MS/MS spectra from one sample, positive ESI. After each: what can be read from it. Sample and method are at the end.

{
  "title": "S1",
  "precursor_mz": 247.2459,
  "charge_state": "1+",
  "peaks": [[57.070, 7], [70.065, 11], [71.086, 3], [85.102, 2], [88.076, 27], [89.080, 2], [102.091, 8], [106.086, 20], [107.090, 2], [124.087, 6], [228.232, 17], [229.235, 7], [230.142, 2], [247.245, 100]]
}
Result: Tentative composition C14H32NO2+. The selected precursor is its M+1 isotope peak. RT = 209 s

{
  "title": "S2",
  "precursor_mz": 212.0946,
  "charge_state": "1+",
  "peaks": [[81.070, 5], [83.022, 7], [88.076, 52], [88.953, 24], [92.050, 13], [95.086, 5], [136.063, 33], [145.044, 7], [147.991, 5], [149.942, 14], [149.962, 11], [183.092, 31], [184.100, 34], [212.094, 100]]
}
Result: Mass differences fit CO to 184.100. RT = 215 s

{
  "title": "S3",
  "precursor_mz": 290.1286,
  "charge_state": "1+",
  "peaks": [[134.895, 3], [187.091, 3], [262.133, 32, "C17H16N3+ loss of CO"], [263.140, 4], [290.128, 100, "C18H16N3O+ precursor"]]
}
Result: Ion C18H16N3O+, likely [M+H]+ of C18H15N3O; structure open. RT = 286 s

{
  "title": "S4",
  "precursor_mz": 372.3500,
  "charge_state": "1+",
  "peaks": [[57.070, 4], [69.070, 1], [71.086, 2], [81.070, 1], [86.096, 2], [95.085, 1], [97.101, 1], [184.073, 18], [236.237, 2], [264.268, 2], [283.262, 100, "C18H35O2+ loss of C4H11NO"], [284.266, 23], [285.269, 2], [372.347, 29, "C22H46NO3+ precursor"]]
}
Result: Likely 2-hexadecanoyloxyethyl-(2-hydroxyethyl)-dimethylazanium, CCCCCCCCCCCCCCCC(=O)OCC[N+](C)(C)CCO or a close isomer (C22H46NO3, [M]+). RT = 310 s.
Structure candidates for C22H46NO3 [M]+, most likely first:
2-hexadecanoyloxyethyl-(2-hydroxyethyl)-dimethylazanium, CCCCCCCCCCCCCCCC(=O)OCC[N+](C)(C)CCO 78%
none of these 22%

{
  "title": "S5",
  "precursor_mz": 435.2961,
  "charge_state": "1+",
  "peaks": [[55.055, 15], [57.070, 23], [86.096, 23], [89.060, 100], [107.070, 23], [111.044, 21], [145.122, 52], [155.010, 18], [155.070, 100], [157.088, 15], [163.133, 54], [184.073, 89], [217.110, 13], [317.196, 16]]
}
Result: Candidate ion formulas, none certain: C23H39N4O4+ 0.11. RT = 312 s

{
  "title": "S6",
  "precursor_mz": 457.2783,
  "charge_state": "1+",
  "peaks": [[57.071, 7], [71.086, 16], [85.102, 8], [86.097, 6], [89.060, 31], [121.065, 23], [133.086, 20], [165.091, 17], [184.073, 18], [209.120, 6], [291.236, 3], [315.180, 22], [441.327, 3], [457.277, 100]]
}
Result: Unknown. RT = 313 s

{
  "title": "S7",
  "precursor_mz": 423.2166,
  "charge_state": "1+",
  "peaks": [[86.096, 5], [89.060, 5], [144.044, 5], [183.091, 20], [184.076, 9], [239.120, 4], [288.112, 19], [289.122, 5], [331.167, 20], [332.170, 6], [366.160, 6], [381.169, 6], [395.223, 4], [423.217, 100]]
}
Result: Mass differences fit CO to 395.223, C3H6 to 381.169. RT = 323 s

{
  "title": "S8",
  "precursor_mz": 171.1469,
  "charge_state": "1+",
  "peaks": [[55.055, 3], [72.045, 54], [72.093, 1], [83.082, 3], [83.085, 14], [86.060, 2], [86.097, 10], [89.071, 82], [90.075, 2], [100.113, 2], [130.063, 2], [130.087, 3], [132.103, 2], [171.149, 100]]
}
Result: No annotation. RT = 348 s

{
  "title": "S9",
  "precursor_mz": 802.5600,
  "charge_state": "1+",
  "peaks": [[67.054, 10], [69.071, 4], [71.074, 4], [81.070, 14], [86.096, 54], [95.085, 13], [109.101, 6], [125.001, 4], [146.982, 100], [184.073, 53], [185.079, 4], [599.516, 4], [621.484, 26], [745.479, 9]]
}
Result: Not annotated. RT = 362 s

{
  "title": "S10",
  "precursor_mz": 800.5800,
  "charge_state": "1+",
  "peaks": [[57.071, 1], [81.070, 1], [86.096, 22, "C5H12N+"], [125.000, 6, "C2H6O4P+"], [146.982, 14], [184.050, 3], [184.073, 100, "C5H15NO4P+"], [185.077, 8]]
}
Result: Tentative composition C44H83NO9P+. Likely class: Glycerophospholipids. RT = 365 s

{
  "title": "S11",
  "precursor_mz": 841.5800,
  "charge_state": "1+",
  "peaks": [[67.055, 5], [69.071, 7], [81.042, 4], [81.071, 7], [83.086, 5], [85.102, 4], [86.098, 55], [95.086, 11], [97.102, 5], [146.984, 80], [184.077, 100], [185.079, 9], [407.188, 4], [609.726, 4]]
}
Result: Not annotated. RT = 372 s

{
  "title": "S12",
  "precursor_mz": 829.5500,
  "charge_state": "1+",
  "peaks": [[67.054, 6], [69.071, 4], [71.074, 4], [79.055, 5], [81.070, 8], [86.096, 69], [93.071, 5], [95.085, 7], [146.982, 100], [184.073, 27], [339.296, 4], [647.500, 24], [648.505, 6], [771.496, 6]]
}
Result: Not annotated. RT = 397 s

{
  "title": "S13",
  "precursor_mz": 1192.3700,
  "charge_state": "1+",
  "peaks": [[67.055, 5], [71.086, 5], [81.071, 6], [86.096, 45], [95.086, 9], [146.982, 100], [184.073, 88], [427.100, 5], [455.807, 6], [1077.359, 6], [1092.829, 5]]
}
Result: Unknown. RT = 398 s

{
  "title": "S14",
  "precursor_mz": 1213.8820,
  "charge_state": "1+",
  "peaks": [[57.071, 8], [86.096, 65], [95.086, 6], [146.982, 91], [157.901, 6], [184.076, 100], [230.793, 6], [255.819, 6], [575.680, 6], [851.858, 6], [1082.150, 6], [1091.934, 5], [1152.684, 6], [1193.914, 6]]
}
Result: No annotation. RT = 434 s

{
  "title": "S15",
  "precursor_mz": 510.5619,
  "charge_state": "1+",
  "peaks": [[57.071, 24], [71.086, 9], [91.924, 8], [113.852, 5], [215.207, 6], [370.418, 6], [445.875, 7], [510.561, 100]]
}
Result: Not annotated. RT = 442 s

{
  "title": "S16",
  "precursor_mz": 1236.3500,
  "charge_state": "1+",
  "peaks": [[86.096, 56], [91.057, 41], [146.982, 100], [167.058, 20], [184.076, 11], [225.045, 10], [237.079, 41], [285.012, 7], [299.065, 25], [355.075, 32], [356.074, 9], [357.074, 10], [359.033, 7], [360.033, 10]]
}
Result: Unknown. RT = 447 s

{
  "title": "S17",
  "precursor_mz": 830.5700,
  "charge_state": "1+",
  "peaks": [[57.070, 6, "C4H9+"], [67.054, 5, "C5H7+"], [71.073, 4], [81.070, 7, "C6H9+"], [86.096, 58, "C5H12N+"], [91.054, 4, "C7H7+"], [93.070, 4, "C7H9+"], [95.085, 8, "C7H11+"], [146.982, 100, "C2H5NaO4P+"], [184.073, 12], [647.500, 12], [648.504, 6], [649.516, 18], [773.510, 5, "C43H75NaO8P+ loss of C3H7N"]]
}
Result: Tentative composition C46H82NNaO8P+. Likely class: Glycerophospholipids. RT = 454 s

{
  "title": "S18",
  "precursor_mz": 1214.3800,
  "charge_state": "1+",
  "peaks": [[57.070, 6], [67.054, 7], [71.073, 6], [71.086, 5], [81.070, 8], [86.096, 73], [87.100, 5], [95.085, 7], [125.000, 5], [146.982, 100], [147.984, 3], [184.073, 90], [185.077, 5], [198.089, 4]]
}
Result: No annotation. RT = 460 s

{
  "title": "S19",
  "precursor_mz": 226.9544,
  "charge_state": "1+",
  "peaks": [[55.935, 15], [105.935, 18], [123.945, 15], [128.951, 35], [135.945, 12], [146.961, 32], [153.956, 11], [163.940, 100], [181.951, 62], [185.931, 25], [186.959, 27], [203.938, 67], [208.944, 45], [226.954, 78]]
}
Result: Reads as inorganic or metal-containing ion. RT = 493 s

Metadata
MS platform: Q Exactive
Study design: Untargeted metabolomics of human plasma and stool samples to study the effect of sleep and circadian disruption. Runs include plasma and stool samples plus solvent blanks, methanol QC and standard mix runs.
Method: C18 RP-UHPLC, positive mode, Q Exactive
Run type: blank
Project: ONR HumanStudy
Repository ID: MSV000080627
